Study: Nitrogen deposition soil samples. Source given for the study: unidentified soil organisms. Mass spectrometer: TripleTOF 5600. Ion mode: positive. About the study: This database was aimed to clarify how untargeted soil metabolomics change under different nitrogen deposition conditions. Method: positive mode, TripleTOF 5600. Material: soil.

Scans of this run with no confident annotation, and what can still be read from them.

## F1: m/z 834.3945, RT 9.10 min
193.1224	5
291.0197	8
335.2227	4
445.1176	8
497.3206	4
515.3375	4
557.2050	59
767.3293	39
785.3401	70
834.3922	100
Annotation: Tentative composition C41H66Cl2NO12+. (p = 0.57).
Fragment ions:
193.1224 = C12H17O2+
335.2227 = C20H31O4+
557.2050 = C28H39Cl2O7+
767.3293 = C40H57Cl2O10+ (loss of CH9NO2)
785.3401 = C40H59Cl2O11+ (loss of CH7NO)
834.3922 = C41H66Cl2NO12+ precursor
Possible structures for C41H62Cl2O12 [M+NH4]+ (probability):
COC1CC(CC2OC(C(C)C(=O)O)C(C)CC2C)OC2(OC(C)(C3CCC(C)(C(O)C(OC)C(C)OC(=O)c4c(C)c(Cl)cc(Cl)c4O)O3)CC2C)C1C 20%
something else 80%

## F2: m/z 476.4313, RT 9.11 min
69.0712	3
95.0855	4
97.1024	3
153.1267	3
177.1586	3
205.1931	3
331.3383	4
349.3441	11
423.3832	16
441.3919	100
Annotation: Probably MG 24:0;O, C27H54O5, as [M+NH4]+. (p = 0.75).
Fragment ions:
331.3383 = C24H43+
349.3441 = C24H45O+
423.3832 = C27H51O3+ (loss of 2 H2O + NH3)
441.3919 = C27H53O4+ (loss of H2O + NH3)

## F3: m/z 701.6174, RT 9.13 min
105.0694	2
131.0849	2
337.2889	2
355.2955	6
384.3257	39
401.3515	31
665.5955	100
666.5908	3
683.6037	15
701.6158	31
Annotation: Tentatively CCCCCCC(O)CCCCCCCCCCC(=O)NCc1cccc(CNC(=O)CCCCCCCCCCC(O)CCCCCC)c1 or a related isomer (C44H80N2O4, [M+H]+). Likely class: Fatty Acyls. (p = 0.55).
Fragment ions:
355.2955 = C20H39N2O3+
384.3257 = C26H42NO+
401.3515 = C26H45N2O+
665.5955 = C44H77N2O2+ (loss of 2 H2O)
683.6037 = C44H79N2O3+ (loss of H2O)
701.6158 = C44H81N2O4+ precursor
Possible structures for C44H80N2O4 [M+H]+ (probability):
CCCCCCC(O)CCCCCCCCCCC(=O)NCc1cccc(CNC(=O)CCCCCCCCCCC(O)CCCCCC)c1 55%
CCCCCCC(O)CCCCCCCCCCC(=O)NCc1ccc(CNC(=O)CCCCCCCCCCC(O)CCCCCC)cc1 5%
something else 40%

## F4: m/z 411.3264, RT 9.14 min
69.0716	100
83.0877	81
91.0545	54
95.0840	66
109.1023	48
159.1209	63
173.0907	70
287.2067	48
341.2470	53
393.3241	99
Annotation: By mass alone: 109.1023 C8H13+, 91.0545 C7H7+, 69.0716 C5H9+. Possible markers: 91.0545 (benzyl or tropylium). Formula: undetermined. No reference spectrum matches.

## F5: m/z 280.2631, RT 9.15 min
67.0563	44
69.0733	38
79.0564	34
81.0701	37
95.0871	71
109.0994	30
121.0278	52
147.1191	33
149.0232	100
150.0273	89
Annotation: The ion is C18H34NO+. A better scan would help confirm this. Some main peaks are unassigned, so the spectrum may be mixed.

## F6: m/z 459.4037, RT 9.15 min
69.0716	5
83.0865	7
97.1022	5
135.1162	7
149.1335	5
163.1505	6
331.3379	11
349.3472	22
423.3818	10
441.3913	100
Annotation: Probably MG 24:0;O, C27H54O5, as [M+H]+. (p = 0.70).
Fragment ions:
69.0716 = C5H9+
83.0865 = C6H11+
97.1022 = C7H13+
135.1162 = C10H15+
149.1335 = C11H17+
331.3379 = C24H43+
349.3472 = C24H45O+
423.3818 = C27H51O3+ (loss of 2 H2O)
441.3913 = C27H53O4+ (loss of H2O)

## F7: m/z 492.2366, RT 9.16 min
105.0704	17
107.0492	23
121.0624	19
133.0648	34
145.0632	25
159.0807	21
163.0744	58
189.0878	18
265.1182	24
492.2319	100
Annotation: By mass alone: 105.0704 C8H9+. Formula: undetermined. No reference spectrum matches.

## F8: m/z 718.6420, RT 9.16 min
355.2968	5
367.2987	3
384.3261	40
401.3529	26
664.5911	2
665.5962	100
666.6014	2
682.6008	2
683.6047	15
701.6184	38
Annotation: C44H84N3O4+; most likely C44H80N2O4 as [M+NH4]+. No structure assigned. (p = 0.72).
Fragment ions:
401.3529 = C26H45N2O+
665.5962 = C44H77N2O2+ (loss of 2 H2O + NH3)
683.6047 = C44H79N2O3+ (loss of H2O + NH3)
701.6184 = C44H81N2O4+ (loss of NH3)
Possible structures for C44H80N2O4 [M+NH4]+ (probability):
CCCCCCC(O)CCCCCCCCCCC(=O)NCc1cccc(CNC(=O)CCCCCCCCCCC(O)CCCCCC)c1 30%
CCCCCCC(O)CCCCCCCCCCC(=O)NCc1ccc(CNC(=O)CCCCCCCCCCC(O)CCCCCC)cc1 8%
something else 62%

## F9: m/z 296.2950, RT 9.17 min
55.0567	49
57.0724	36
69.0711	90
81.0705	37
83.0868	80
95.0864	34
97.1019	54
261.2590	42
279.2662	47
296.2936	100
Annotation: Tentatively the lipid FA 19:1 amide (C19H37NO, [M+H]+). (p = 0.56).
Fragment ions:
69.0711 = C5H9+
81.0705 = C6H9+
83.0868 = C6H11+
95.0864 = C7H11+
97.1019 = C7H13+
261.2590 = C19H33+ (loss of H2O + NH3)
279.2662 = C19H35O+ (loss of NH3)
296.2936 = C19H38NO+ precursor

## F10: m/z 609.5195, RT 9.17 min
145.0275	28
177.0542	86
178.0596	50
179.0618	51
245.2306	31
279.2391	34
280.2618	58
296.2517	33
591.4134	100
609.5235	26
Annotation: Formula: undetermined. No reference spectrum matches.

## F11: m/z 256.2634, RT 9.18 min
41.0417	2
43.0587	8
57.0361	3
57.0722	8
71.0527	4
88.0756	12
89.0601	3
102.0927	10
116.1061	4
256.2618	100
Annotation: C16H34NO+; most likely C16H33NO as [M+H]+. No structure assigned.

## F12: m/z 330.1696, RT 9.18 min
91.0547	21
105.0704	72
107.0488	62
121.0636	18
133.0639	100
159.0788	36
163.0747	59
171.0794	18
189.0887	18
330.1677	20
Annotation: Tentatively c1cc(OCC2CO2)ccc1Cc1ccc(OCC2CO2)cc1 or a related isomer (C19H20O4, [M+NH4]+). Likely class: Benzene and substituted derivatives. (p = 0.56).
Fragment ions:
91.0547 = C7H7+
105.0704 = C8H9+
107.0488 = C7H7O+
121.0636 = C8H9O+
133.0639 = C9H9O+
159.0788 = C11H11O+
163.0747 = C10H11O2+
171.0794 = C12H11O+
330.1677 = C19H24NO4+ precursor
Possible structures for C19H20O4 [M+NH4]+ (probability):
c1cc(OCC2CO2)ccc1Cc1ccc(OCC2CO2)cc1 30%
c1ccc(OCC2CO2)c(Cc2ccccc2OCC2CO2)c1 12%
c1ccc(OCC2CO2)c(Cc2ccc(OCC3CO3)cc2)c1 7%
something else 51%

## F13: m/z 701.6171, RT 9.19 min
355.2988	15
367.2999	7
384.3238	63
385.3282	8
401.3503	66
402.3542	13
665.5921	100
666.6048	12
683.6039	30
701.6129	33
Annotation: Tentatively CCCCCCC(O)CCCCCCCCCCC(=O)NCc1cccc(CNC(=O)CCCCCCCCCCC(O)CCCCCC)c1 or a related isomer (C44H80N2O4, [M+H]+). Likely class: Fatty Acyls. (p = 0.55).
Fragment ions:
367.2999 = C26H39O+
384.3238 = C26H42NO+
401.3503 = C26H45N2O+
665.5921 = C44H77N2O2+ (loss of 2 H2O)
683.6039 = C44H79N2O3+ (loss of H2O)
701.6129 = C44H81N2O4+ precursor
Possible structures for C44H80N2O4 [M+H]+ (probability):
CCCCCCC(O)CCCCCCCCCCC(=O)NCc1cccc(CNC(=O)CCCCCCCCCCC(O)CCCCCC)c1 55%
CCCCCCC(O)CCCCCCCCCCC(=O)NCc1ccc(CNC(=O)CCCCCCCCCCC(O)CCCCCC)cc1 5%
something else 40%

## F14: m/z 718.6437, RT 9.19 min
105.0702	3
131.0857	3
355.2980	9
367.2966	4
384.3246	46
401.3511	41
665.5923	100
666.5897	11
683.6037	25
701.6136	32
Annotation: C44H84N3O4+; most likely C44H80N2O4 as [M+NH4]+. No structure assigned. (p = 0.72).
Fragment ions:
401.3511 = C26H45N2O+
665.5923 = C44H77N2O2+ (loss of 2 H2O + NH3)
666.5897 = C43H76N3O2+ (loss of CH8O2)
683.6037 = C44H79N2O3+ (loss of H2O + NH3)
701.6136 = C44H81N2O4+ (loss of NH3)
Possible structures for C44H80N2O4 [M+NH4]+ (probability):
CCCCCCC(O)CCCCCCCCCCC(=O)NCc1cccc(CNC(=O)CCCCCCCCCCC(O)CCCCCC)c1 30%
CCCCCCC(O)CCCCCCCCCCC(=O)NCc1ccc(CNC(=O)CCCCCCCCCCC(O)CCCCCC)cc1 8%
something else 62%

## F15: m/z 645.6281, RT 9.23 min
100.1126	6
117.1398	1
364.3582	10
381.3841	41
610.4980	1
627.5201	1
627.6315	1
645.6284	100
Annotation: Likely N-[6-[[(Z)-octadec-9-enoyl]amino]hexyl]octadec-9-enamide, CCCCCCCCC=CCCCCCCCC(=O)NCCCCCCNC(=O)CCCCCCCC=CCCCCCCCC or a close isomer (C42H80N2O2, [M+H]+). (p = 0.74).
Fragment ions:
100.1126 = C6H14N+
364.3582 = C24H46NO+
381.3841 = C24H49N2O+
645.6284 = C42H81N2O2+ precursor
Possible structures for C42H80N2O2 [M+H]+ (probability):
N-[6-[[(Z)-octadec-9-enoyl]amino]hexyl]octadec-9-enamide, CCCCCCCCC=CCCCCCCCC(=O)NCCCCCCNC(=O)CCCCCCCC=CCCCCCCCC 74%
something else 26%

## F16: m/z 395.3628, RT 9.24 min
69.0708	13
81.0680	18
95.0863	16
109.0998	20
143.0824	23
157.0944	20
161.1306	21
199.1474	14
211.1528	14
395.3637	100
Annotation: Tentative composition C29H47+. A better scan would help confirm this.

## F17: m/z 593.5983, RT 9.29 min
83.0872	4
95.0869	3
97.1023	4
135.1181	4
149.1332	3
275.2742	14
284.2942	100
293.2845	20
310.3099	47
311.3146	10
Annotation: Tentative composition C38H77N2O2+. (p = 0.86).
Fragment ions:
97.1023 = C7H13+
275.2742 = C20H35+
284.2942 = C18H38NO+
293.2845 = C20H37O+
310.3099 = C20H40NO+

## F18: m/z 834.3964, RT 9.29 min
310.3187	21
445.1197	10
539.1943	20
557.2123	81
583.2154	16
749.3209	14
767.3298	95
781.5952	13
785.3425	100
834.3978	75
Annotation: Formula: undetermined. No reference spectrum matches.

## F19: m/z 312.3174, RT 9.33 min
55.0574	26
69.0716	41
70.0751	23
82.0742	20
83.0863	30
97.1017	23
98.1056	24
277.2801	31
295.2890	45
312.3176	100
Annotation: Losses from the precursor: NH3 to 295.2890, H2O + NH3 to 277.2801. By mass alone: 97.1017 C7H13+, 83.0863 C6H11+, 69.0716 C5H9+. Formula: undetermined. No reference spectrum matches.

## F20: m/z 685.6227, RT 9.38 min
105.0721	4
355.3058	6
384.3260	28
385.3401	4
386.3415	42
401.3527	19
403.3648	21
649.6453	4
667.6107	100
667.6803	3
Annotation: C44H81N2O3+; most likely C44H80N2O3 as [M+H]+. No structure assigned. Likely class: Fatty Acyls. (p = 0.86).
Fragment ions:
384.3260 = C26H42NO+
385.3401 = C22H45N2O3+
386.3415 = C26H44NO+
401.3527 = C26H45N2O+
403.3648 = C26H47N2O+
667.6107 = C44H79N2O2+ (loss of H2O)
Possible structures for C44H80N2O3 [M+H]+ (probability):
CCCCCCCCCCCCCCCCCC(=O)NCc1cccc(CNC(=O)CCCCCCCCCCC(O)CCCCCC)c1 23%
CCCCCCCCCCCCCCCCCC(=O)NCc1cccc(CNC(=O)CCCCCCCCCCCCCCCCCO)c1 (in silico) 3%
something else 74%

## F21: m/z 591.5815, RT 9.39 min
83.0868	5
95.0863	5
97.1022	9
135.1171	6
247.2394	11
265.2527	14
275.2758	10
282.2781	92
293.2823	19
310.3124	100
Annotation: Tentative composition C38H75N2O2+. (p = 0.68).
Fragment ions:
83.0868 = C6H11+
95.0863 = C7H11+
97.1022 = C7H13+
135.1171 = C10H15+
265.2527 = C18H33O+
275.2758 = C20H35+
282.2781 = C18H36NO+
293.2823 = C20H37O+
310.3124 = C20H40NO+

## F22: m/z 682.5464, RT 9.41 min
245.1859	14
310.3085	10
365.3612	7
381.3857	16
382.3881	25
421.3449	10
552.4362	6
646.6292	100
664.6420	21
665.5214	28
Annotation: Tentative composition C37H72N5O6+. Another ion of the same compound would help confirm this.

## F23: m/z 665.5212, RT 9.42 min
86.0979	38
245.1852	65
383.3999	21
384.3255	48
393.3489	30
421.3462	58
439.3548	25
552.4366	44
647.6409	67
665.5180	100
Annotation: C37H69N4O6+; most likely C37H68N4O6 as [M+H]+. No structure assigned. (p = 0.93).
Fragment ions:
86.0979 = C5H12N+
245.1852 = C12H25N2O3+
383.3999 = C24H51N2O+
393.3489 = C24H45N2O2+
421.3462 = C25H45N2O3+
439.3548 = C25H47N2O4+
665.5180 = C37H69N4O6+ precursor

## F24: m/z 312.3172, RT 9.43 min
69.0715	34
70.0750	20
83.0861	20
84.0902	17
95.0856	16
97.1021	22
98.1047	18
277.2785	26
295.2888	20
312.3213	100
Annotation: Losses from the precursor: NH3 to 295.2888, H2O + NH3 to 277.2785. By mass alone: 97.1021 C7H13+, 83.0861 C6H11+, 69.0715 C5H9+. Formula: undetermined. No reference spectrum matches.

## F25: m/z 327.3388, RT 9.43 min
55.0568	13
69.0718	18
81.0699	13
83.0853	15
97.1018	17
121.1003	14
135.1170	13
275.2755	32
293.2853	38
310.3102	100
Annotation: C20H43N2O+; most likely C20H42N2O as [M+H]+. No structure assigned. (p = 0.87).
Fragment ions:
81.0699 = C6H9+
83.0853 = C6H11+
97.1018 = C7H13+
121.1003 = C9H13+
135.1170 = C10H15+
310.3102 = C20H40NO+ (loss of NH3)

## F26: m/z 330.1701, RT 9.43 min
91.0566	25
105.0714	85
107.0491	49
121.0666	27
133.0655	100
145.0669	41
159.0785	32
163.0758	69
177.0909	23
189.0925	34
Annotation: Tentatively c1cc(OCC2CO2)ccc1Cc1ccc(OCC2CO2)cc1 or a related isomer (C19H20O4, [M+NH4]+). Likely class: Benzene and substituted derivatives. (p = 0.56).
Fragment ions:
105.0714 = C8H9+
107.0491 = C7H7O+
133.0655 = C9H9O+
163.0758 = C10H11O2+
177.0909 = C11H13O2+
189.0925 = C12H13O2+
Possible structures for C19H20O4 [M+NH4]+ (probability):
c1cc(OCC2CO2)ccc1Cc1ccc(OCC2CO2)cc1 30%
c1ccc(OCC2CO2)c(Cc2ccccc2OCC2CO2)c1 12%
c1ccc(OCC2CO2)c(Cc2ccc(OCC3CO3)cc2)c1 7%
something else 51%

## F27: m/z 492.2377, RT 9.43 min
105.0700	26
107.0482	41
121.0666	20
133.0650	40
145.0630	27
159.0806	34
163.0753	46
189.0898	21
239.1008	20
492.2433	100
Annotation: C29H34NO6+; most likely C29H30O6 as [M+NH4]+. No structure assigned. (p = 0.94).
Fragment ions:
105.0700 = C8H9+
107.0482 = C7H7O+
133.0650 = C9H9O+
159.0806 = C11H11O+
163.0753 = C10H11O2+
189.0898 = C12H13O2+
492.2433 = C29H34NO6+ precursor
Possible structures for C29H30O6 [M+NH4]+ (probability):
c1ccc(OCC2CO2)c(Cc2cccc(Cc3ccccc3OCC3CO3)c2OCC2CO2)c1 9%
CC(c1ccc(OCC2CO2)cc1)(c1ccc(OCC2CO2)cc1)c1ccc(OCC2CO2)cc1 6%
c1cc(OCC2CO2)ccc1Cc1ccc(Cc2ccc(OCC3CO3)cc2)c(OCC2CO2)c1 4%
something else 81%

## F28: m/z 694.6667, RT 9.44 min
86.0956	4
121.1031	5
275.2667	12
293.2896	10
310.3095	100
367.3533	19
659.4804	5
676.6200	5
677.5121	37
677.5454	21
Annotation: Tentatively the lipid Cer 44:1;O3 (C44H87NO4, [M+H]+). (p = 0.53).
Fragment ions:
310.3095 = C20H40NO+
367.3533 = C24H47O2+

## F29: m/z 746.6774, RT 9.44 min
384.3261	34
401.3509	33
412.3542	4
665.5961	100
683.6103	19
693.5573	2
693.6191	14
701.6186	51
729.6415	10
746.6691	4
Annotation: Tentative composition C46H88N3O4+. Another ion of the same compound would help confirm this. (p = 0.66).
Fragment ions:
401.3509 = C26H45N2O+
412.3542 = C23H46N3O3+
665.5961 = C44H77N2O2+ (loss of C2H11NO2)
683.6103 = C44H79N2O3+ (loss of C2H9NO)
701.6186 = C44H81N2O4+ (loss of C2H7N)
746.6691 = C46H88N3O4+ precursor

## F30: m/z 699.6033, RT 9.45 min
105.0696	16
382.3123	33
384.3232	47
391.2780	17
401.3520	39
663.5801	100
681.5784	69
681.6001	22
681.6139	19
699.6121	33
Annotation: Tentative composition C44H79N2O4+. (p = 0.60).
Fragment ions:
105.0696 = C8H9+
382.3123 = C26H40NO+
401.3520 = C26H45N2O+
663.5801 = C44H75N2O2+ (loss of 2 H2O)
681.6001 = C44H77N2O3+ (loss of H2O)
Possible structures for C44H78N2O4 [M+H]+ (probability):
CCCCCCCCC=CCCCCCCCC(=O)NCCNC(=O)CCC(C)C1CCC2C3C(O)CC4CC(O)CCC4(C)C3CCC12C 20%
something else 80%

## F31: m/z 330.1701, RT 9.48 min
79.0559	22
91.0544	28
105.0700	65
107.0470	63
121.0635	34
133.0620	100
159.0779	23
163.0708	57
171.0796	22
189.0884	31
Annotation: The ion is C19H24NO4+. Some main peaks are unassigned, so the spectrum may be mixed.

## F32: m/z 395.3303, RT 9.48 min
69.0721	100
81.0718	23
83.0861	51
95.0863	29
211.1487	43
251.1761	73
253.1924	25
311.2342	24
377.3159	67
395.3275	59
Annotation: Tentative composition C28H43O+. Another ion of the same compound would help confirm this.

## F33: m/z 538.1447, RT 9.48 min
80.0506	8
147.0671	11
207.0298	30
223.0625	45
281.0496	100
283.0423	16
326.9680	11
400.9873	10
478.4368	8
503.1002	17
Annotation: Likely siloxane background ion. (p = 0.95)

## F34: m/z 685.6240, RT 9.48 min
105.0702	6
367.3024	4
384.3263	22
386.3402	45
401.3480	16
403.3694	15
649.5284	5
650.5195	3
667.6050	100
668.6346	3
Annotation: The ion is C44H81N2O3+. A better scan would help confirm this.
